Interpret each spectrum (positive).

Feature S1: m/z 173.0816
77.0030 <5%>
78.0428 <6%>
81.0324 <9%>
83.0464 <14%>
99.0439 <100%> [C5H7O2+ loss of C3H6O2]
112.0820 <7%>
116.9746 <6%>
126.1314 <8%>
127.0752 <44%> [C7H11O2+ loss of CH2O2]
127.1117 <7%>
128.1107 <11%>
132.1006 <13%>
134.0383 <6%>
137.0950 <8%>
147.0274 <7%>
157.0888 <10%>
161.0526 <6%>
163.0582 <7%>
Annotation: C8H13O4+; most likely C8H12O4 as [M+H]+. No structure assigned. Confidence 0.84. Observed at 2.8 min.

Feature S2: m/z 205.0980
84.9605 <14%>
97.0211 <7%>
105.0323 <7%>
115.0551 <7%> [C9H7+ loss of C2H6N2O2]
118.0639 <49%>
130.0654 <8%> [C9H8N+ loss of C2H5NO2]
142.0932 <7%>
143.0737 <11%> [C10H9N+•]
144.0821 <19%>
146.0598 <32%> [C9H8NO+ loss of C2H5NO]
153.0923 <6%>
159.0930 <6%>
163.0200 <6%>
165.0162 <6%>
170.0597 <9%> [C11H8NO+ loss of H2O + NH3]
188.0717 <100%> [C11H10NO2+ loss of NH3]
189.0739 <19%>
205.1013 <14%>
Annotation: C11H13N2O2+; most likely C11H12N2O2 as [M+H]+. No structure assigned. Confidence 0.90. Observed at 2.5 min.
Chance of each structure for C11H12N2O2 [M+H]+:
Tryptophan, NC(Cc1c[nH]c2ccccc12)C(=O)O: 25%
2-(1H-indol-3-ylmethylamino)acetic acid, O=C(O)CNCc1c[nH]c2ccccc12: 3%
none of these: 72%

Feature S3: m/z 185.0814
81.0716 <4%>
84.9589 <5%>
95.0115 <3%>
97.0650 <4%> [C6H9O+ loss of C3H4O3]
111.0437 <4%> [C6H7O2+ loss of C3H6O2]
123.0809 <4%> [C8H11O+ loss of CH2O3]
125.0598 <28%> [C7H9O2+ loss of C2H4O2]
126.0617 <4%>
139.0372 <4%>
153.0554 <46%> [C8H9O3+ loss of CH4O]
154.0617 <19%> [C8H10O3+•]
155.0347 <4%> [C7H7O4+ loss of C2H6]
155.0659 <4%>
163.9391 <4%>
166.0887 <4%>
167.1077 <5%>
169.0853 <5%>
185.0814 <100%> [C9H13O4+ (precursor)]
Annotation: C9H13O4+; most likely C9H12O4 as [M+H]+. No structure assigned. Confidence 0.85. Observed at 2.7 min.
Chance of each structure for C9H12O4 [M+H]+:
3,4,5-Trimethoxyphenol, COc1cc(O)cc(OC)c1OC: 34%
2,4,5-trimethoxyphenol, COc1cc(OC)c(OC)cc1O: 11%
COC(=O)C1=C(O)C(C)C=C(O)C1: 9%
2,3,5-trimethoxyphenol, COc1cc(O)c(OC)c(OC)c1: 5%
none of these: 41%

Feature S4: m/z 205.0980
105.0346 <4%>
115.0544 <6%> [C9H7+ loss of C2H6N2O2]
118.0648 <11%> [C8H8N+ loss of C3H5NO2]
126.0263 <2%>
130.0655 <4%>
132.0814 <2%>
143.0732 <7%>
144.0799 <11%>
146.0611 <35%> [C9H8NO+ loss of C2H5NO]
159.0930 <8%>
161.0360 <2%>
169.0792 <4%>
170.0623 <5%>
187.0244 <2%>
188.0712 <100%> [C11H10NO2+ loss of NH3]
189.0751 <9%>
190.0776 <4%>
205.0974 <8%> [C11H13N2O2+ (precursor)]
Annotation: C11H13N2O2+; most likely C11H12N2O2 as [M+H]+. No structure assigned. A better scan would help confirm this. Confidence 0.84. Observed at 2.5 min.
Chance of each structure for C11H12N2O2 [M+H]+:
Tryptophan, NC(Cc1c[nH]c2ccccc12)C(=O)O: 23%
2-(1H-indol-3-ylmethylamino)acetic acid, O=C(O)CNCc1c[nH]c2ccccc12: 3%
none of these: 74%

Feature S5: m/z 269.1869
121.0759 <20%> [C7H9N2+]
122.0820 <6%>
133.0777 <8%>
134.0838 <12%> [C8H10N2+•]
135.0909 <8%> [C8H11N2+]
145.0783 <6%>
148.0991 <5%> [C9H12N2+•]
177.1403 <6%>
178.1474 <11%> [C11H18N2+•]
179.1539 <7%> [C11H19N2+ loss of C3H6O3]
189.1381 <5%> [C12H17N2+ loss of C2H8O3]
191.1541 <37%> [C12H19N2+ loss of C2H6O3]
205.1687 <9%>
207.1479 <6%>
233.1637 <15%>
234.1669 <5%>
251.1768 <12%> [C14H23N2O2+ loss of H2O]
269.1868 <100%> [C14H25N2O3+ (precursor)]
Annotation: Ion formula probably C14H25N2O3+. A better scan would help confirm this. Confidence 0.72. Observed at 2.8 min.

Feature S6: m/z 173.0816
75.0427 <3%>
81.0328 <7%> [C5H5O+ loss of C3H8O3]
83.0482 <34%>
84.0543 <5%>
97.0642 <7%> [C6H9O+ loss of C2H4O3]
99.0444 <100%> [C5H7O2+ loss of C3H6O2]
99.0803 <8%> [C6H11O+ loss of C2H2O3]
100.0474 <3%>
101.0601 <6%> [C5H9O2+ loss of C3H4O2]
109.0626 <4%>
127.0384 <32%> [C6H7O3+ loss of C2H6O]
127.0751 <46%> [C7H11O2+ loss of CH2O2]
128.0813 <4%>
145.0475 <3%>
154.1251 <3%>
155.1092 <5%>
156.1384 <8%>
157.1434 <2%>
Annotation: Ion formula probably C8H13O4+. A better scan would help confirm this. Confidence 0.89. Observed at 2.6 min.

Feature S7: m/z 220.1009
84.0812 <7%> [C5H10N+]
85.0274 <4%>
101.0419 <40%> [C5H9S+]
102.0440 <5%>
114.0374 <6%> [C5H8NS+]
116.0539 <51%> [C5H10NS+]
117.0541 <7%> [C5H9O3+]
128.1059 <6%>
140.1057 <15%>
148.0774 <15%>
156.0834 <17%> [C8H14NS+ loss of CH2O2 + H2O]
162.0571 <18%>
166.0865 <14%> [C9H12NO2+ loss of H6OS]
174.0955 <100%> [C8H16NOS+ loss of CH2O2]
175.0996 <6%>
176.0898 <4%>
202.0892 <28%> [C9H16NO2S+ loss of H2O]
220.1012 <72%> [C9H18NO3S+ (precursor)]
Annotation: C9H18NO3S+; most likely C9H17NO3S as [M+H]+. No structure assigned. A better scan would help confirm this. Confidence 0.78. Observed at 2.5 min.

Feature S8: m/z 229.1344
82.0623 <3%>
86.0960 <15%> [C5H12N+]
91.0506 <2%>
92.0564 <2%>
93.0706 <5%> [C7H9+]
103.0551 <5%> [C8H7+]
109.0770 <6%> [C6H9N2+]
116.0710 <4%>
116.9673 <3%>
121.0650 <100%> [C8H9O+]
122.0665 <7%>
149.0596 <16%>
229.1331 <28%> [C14H17N2O+ (precursor)]
Annotation: C14H17N2O+; most likely C14H16N2O as [M+H]+. No structure assigned. A better scan would help confirm this. Confidence 0.78. Observed at 2.5 min.

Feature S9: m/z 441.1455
86.0955 <26%>
94.0617 <14%>
99.0414 <11%>
109.0290 <12%> [C6H5O2+]
120.0446 <28%> [C7H6NO+]
123.0448 <16%> [C7H7O2+]
126.0108 <13%>
176.0585 <32%> [C9H8N2O2+•]
195.1153 <12%>
204.0445 <19%>
238.1020 <14%> [C11H16N3OS+]
295.0947 <100%> [C16H13N3O3+•]
296.0968 <25%>
313.1035 <17%> [C13H17N2O7+]
314.1672 <14%>
423.2112 <12%>
439.2164 <21%>
441.1445 <71%> [C18H25N4O7S+ (precursor)]
Annotation: Likely Cc1cc(C)nc(NS(=O)(=O)c2ccc(NC3OC(CO)C(O)C(O)C3O)cc2)n1 (C18H24N4O7S, [M+H]+). Likely class: Benzene and substituted derivatives. A better scan would help confirm this. Confidence 0.70. Observed at 2.6 min.
Chance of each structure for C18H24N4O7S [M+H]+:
Cc1cc(C)nc(NS(=O)(=O)c2ccc(NC3OC(CO)C(O)C(O)C3O)cc2)n1: 70%
none of these: 30%

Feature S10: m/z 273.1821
88.0392 <4%> [C3H6NO2+]
95.0654 <8%>
96.0862 <5%>
97.0727 <5%>
98.0607 <4%> [C5H8NO+]
106.0346 <5%>
107.0620 <5%>
110.0964 <12%> [C7H12N+]
119.0907 <4%>
128.0728 <4%>
128.1071 <100%> [C7H14NO+]
129.1125 <8%>
133.0774 <7%>
136.0993 <5%>
140.0696 <6%>
151.0889 <7%>
209.1283 <7%> [C11H17N2O2+ loss of C2H8O2]
273.1813 <59%> [C13H25N2O4+ (precursor)]
Annotation: C13H25N2O4+; most likely C13H24N2O4 as [M+H]+. No structure assigned. Likely class: Carboxylic acids and derivatives. A better scan would help confirm this. Confidence 0.92. Observed at 2.5 min.
Chance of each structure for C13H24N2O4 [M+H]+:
CC1CN(CC(=O)NC(C(=O)O)C(C)C)CC(C)O1: 13%
none of these: 87%

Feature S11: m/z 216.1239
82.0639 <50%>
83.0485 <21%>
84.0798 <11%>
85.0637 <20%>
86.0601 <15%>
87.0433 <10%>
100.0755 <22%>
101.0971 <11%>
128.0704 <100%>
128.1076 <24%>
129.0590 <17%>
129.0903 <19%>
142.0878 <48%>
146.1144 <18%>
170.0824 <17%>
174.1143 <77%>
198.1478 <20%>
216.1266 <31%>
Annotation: The ion is C10H18NO4+. A better scan would help confirm this. Observed at 2.7 min.

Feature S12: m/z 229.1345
78.0462 <4%>
86.0979 <8%>
88.9688 <4%>
93.0701 <8%> [C7H9+]
98.0625 <6%>
103.0546 <8%> [C8H7+]
105.0339 <22%> [C7H5O+]
114.0648 <4%>
121.0652 <100%> [C8H9O+]
126.0453 <5%>
137.0560 <5%>
148.0757 <4%> [C9H10NO+ loss of C5H7N]
149.0597 <46%>
150.0630 <5%>
158.0792 <6%>
185.0529 <4%>
210.1126 <5%>
229.1369 <34%>
Annotation: C14H17N2O+; most likely C14H16N2O as [M+H]+. No structure assigned. Confidence 0.83. Observed at 2.5 min.

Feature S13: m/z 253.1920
121.0758 <28%> [C7H9N2+]
122.0824 <8%>
123.0847 <1%>
133.0748 <1%>
134.0832 <4%> [C8H10N2+•]
135.0916 <12%> [C8H11N2+]
145.0741 <3%>
159.0916 <2%>
177.1389 <6%> [C11H17N2+ loss of C3H8O2]
178.1149 <1%>
178.1471 <17%> [C11H18N2+•]
179.1526 <4%>
191.1555 <9%> [C12H19N2+ loss of C2H6O2]
202.1485 <2%>
217.1664 <4%>
235.1821 <28%>
236.1859 <3%>
253.1924 <100%> [C14H25N2O2+ (precursor)]
Annotation: C14H25N2O2+; most likely C14H24N2O2 as [M+H]+. No structure assigned. A better scan would help confirm this. Confidence 0.72. Observed at 2.8 min.

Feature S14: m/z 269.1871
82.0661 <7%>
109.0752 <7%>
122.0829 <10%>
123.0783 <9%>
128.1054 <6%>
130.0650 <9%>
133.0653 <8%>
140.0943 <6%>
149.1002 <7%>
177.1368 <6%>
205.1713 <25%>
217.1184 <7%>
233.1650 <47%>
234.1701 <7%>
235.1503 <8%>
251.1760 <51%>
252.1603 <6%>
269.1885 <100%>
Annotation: Neutral losses: NH3 to 252.1603, H2O to 251.1760, 2 H2O to 233.1650, CH2O2 + H2O to 205.1713. Observed at 2.7 min.

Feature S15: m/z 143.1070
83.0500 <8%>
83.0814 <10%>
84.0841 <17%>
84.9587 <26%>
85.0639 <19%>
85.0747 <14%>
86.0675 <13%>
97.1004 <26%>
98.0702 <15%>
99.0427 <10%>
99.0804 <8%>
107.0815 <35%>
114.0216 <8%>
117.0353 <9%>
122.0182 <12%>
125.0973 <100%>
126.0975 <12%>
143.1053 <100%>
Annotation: Neutral losses: H2O to 125.0973, CH2O2 to 97.1004. Low-mass fragments fit 99.0804 C6H11O+. Observed at 2.6 min.

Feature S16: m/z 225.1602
85.0262 <2%>
95.0626 <3%>
96.0673 <4%>
97.0738 <1%>
109.0753 <4%> [C6H9N2+]
119.0886 <1%>
123.1182 <3%>
135.0913 <1%>
179.1536 <7%> [C11H19N2+ loss of CH2O2]
207.1494 <41%> [C12H19N2O+ loss of H2O]
208.1526 <6%>
225.1607 <100%> [C12H21N2O2+ (precursor)]
Annotation: C12H21N2O2+; most likely C12H20N2O2 as [M+H]+. No structure assigned. Likely class: Fatty Acyls. A better scan would help confirm this. Confidence 0.93. Observed at 2.7 min.
Chance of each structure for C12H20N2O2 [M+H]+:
8-(1-methylimidazol-2-yl)octanoic acid, Cn1ccnc1CCCCCCCC(=O)O: 45%
none of these: 55%

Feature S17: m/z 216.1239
81.0708 <18%> [C6H9+]
82.0652 <66%> [C5H8N+]
107.0854 <13%> [C8H11+]
109.1020 <38%> [C8H13+]
125.0945 <22%>
128.0710 <45%> [C6H10NO2+ loss of C4H8O2]
128.1041 <26%>
129.0704 <20%>
137.0968 <22%> [C9H13O+ loss of CH5NO3]
142.0860 <25%> [C7H12NO2+ loss of C3H6O2]
154.1227 <70%> [C9H16NO+ loss of CH2O3]
155.1091 <20%>
172.1332 <100%> [C9H18NO2+ loss of CO2]
173.0595 <23%>
173.1351 <14%>
174.1111 <45%>
181.0897 <31%>
216.1232 <36%> [C10H18NO4+ (precursor)]
Annotation: C10H18NO4+; most likely C10H17NO4 as [M+H]+. No structure assigned. Confidence 0.74. Observed at 2.8 min.

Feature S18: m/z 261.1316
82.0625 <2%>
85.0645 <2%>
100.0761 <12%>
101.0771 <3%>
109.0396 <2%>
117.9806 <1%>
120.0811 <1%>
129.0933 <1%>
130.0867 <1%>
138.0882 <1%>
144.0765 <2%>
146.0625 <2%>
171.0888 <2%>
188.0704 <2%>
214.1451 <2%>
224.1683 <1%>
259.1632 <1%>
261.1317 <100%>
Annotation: Low-mass fragments fit 144.0765 C5H10N3O2+, 130.0867 C6H12NO2+, 120.0811 C8H10N+, 109.0396 C5H5N2O+, 100.0761 C5H10NO+. Observed at 2.6 min.

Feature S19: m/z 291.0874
82.0649 <7%>
100.0760 <6%>
119.0481 <4%>
123.0444 <55%> [C7H7O2+]
124.0478 <4%>
128.0709 <5%>
128.1070 <4%>
139.0394 <100%> [C7H7O3+]
140.0428 <8%>
146.0822 <11%>
147.0447 <14%> [C9H7O2+]
161.0613 <5%>
165.0559 <17%>
174.1134 <11%>
207.0677 <10%>
272.1516 <5%>
273.0773 <4%>
291.0869 <9%> [C15H15O6+ (precursor)]
Annotation: Tentatively epicatechin, Oc1cc(O)c2c(c1)OC(c1ccc(O)c(O)c1)C(O)C2 (C15H14O6, [M+H]+). A better scan would help confirm this. Confidence 0.52. Observed at 2.7 min.
Chance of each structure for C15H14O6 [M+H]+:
epicatechin, Oc1cc(O)c2c(c1)OC(c1ccc(O)c(O)c1)C(O)C2: 52%
Robinetinidol, Oc1ccc2c(c1)OC(c1cc(O)c(O)c(O)c1)C(O)C2: 5%
2-(3,4-dihydroxyphenyl)-3,4-dihydro-2H-chromene-3,6,7-triol, Oc1ccc(C2Oc3cc(O)c(O)cc3CC2O)cc1O: 3%
none of these: 40%

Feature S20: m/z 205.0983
91.0543 <4%>
113.1022 <3%>
114.0542 <7%> [C5H8NO2+ loss of C6H5N]
115.0552 <7%> [C9H7+ loss of C2H6N2O2]
117.0555 <6%>
118.0652 <15%> [C8H8N+ loss of C3H5NO2]
132.0824 <7%>
142.0660 <10%> [C10H8N+ loss of CH5NO2]
143.0691 <5%>
144.0793 <9%>
145.0809 <4%>
146.0593 <48%> [C9H8NO+ loss of C2H5NO]
147.0644 <9%>
159.0930 <13%>
160.0939 <5%>
163.0028 <4%>
188.0715 <100%> [C11H10NO2+ loss of NH3]
189.0754 <22%>
Annotation: Tentatively Tryptophan, NC(Cc1c[nH]c2ccccc12)C(=O)O (C11H12N2O2, [M+H]+). A better scan would help confirm this. Confidence 0.60. Observed at 2.5 min.
Chance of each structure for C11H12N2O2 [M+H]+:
Tryptophan, NC(Cc1c[nH]c2ccccc12)C(=O)O: 60%
2-(1H-indol-3-ylmethylamino)acetic acid, O=C(O)CNCc1c[nH]c2ccccc12: 16%
none of these: 24%

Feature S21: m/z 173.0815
81.0331 <5%> [C5H5O+ loss of C3H8O3]
81.0688 <5%>
83.0481 <8%>
85.0272 <6%>
93.0666 <6%>
97.0659 <7%> [C6H9O+ loss of C2H4O3]
99.0434 <100%> [C5H7O2+ loss of C3H6O2]
99.0820 <8%>
101.0612 <21%>
109.0765 <5%>
127.0375 <7%>
127.0770 <69%>
128.0766 <6%>
151.0572 <5%>
154.1296 <5%>
155.1039 <6%>
156.1420 <7%>
173.0820 <6%> [C8H13O4+ (precursor)]
Annotation: Ion formula probably C8H13O4+. A better scan would help confirm this. Confidence 0.90. Observed at 2.7 min.

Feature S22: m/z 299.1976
121.0759 <2%> [C7H9N2+]
143.0944 <2%>
177.1389 <13%> [C11H17N2+]
178.1447 <2%>
191.1536 <3%> [C12H19N2+]
193.1392 <4%>
219.1495 <5%> [C13H19N2O+ loss of C2H8O3]
235.1827 <4%>
237.1591 <3%> [C13H21N2O2+ loss of C2H6O2]
250.1540 <4%>
259.0671 <2%>
263.1758 <18%> [C15H23N2O2+ loss of 2 H2O]
264.1784 <1%>
268.0688 <3%>
281.1866 <13%> [C15H25N2O3+ loss of H2O]
282.1942 <1%>
297.2195 <2%>
299.1981 <100%> [C15H27N2O4+ (precursor)]
Annotation: Ion formula probably C15H27N2O4+. Confidence 0.60. Observed at 2.7 min.

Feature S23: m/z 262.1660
82.0647 <100%> [C5H8N+]
83.0495 <26%> [C5H7O+]
83.0673 <9%>
85.0273 <40%>
85.0639 <9%> [C5H9O+]
100.0752 <27%> [C5H10NO+]
123.0799 <11%> [C8H11O+]
124.0786 <9%>
128.0682 <9%>
129.0547 <13%> [C6H9O3+]
142.0857 <26%> [C7H12NO2+]
151.1088 <10%>
156.1032 <90%>
157.0881 <14%> [C11H11N+•]
157.1070 <8%>
170.0835 <15%>
216.1234 <50%> [C10H18NO4+ loss of C2H6O]
260.1895 <10%>
Annotation: Ion formula probably C12H24NO5+. A better scan would help confirm this. Confidence 0.69. Observed at 2.8 min.

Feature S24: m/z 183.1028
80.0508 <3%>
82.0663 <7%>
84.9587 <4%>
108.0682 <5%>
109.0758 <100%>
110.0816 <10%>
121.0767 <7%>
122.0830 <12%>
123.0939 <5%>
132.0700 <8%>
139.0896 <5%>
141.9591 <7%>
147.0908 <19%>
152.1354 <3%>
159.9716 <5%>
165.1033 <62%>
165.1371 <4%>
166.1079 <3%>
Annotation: Low-mass fragments fit 121.0767 C7H9N2+. Observed at 2.6 min.

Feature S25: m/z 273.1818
93.0688 <2%>
95.0631 <3%>
110.0966 <4%> [C7H12N+]
111.0993 <2%>
116.0698 <3%>
128.1072 <100%> [C7H14NO+]
129.1105 <11%>
132.0640 <3%>
133.0762 <4%>
140.1067 <3%>
174.0843 <2%>
209.1320 <4%>
228.1773 <3%>
273.1812 <37%> [C13H25N2O4+ (precursor)]
Annotation: Ion formula probably C13H25N2O4+. A better scan would help confirm this. Confidence 0.69. Observed at 2.5 min.

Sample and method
Source: Homo sapiens
MS platform: maXis
Material: stool
Cesarean delivery: Yes
Extract: 90% ethanol
Clinical group: rotavirus vaccine responder
Treatment: antibiotic use: <1 week
Dataset: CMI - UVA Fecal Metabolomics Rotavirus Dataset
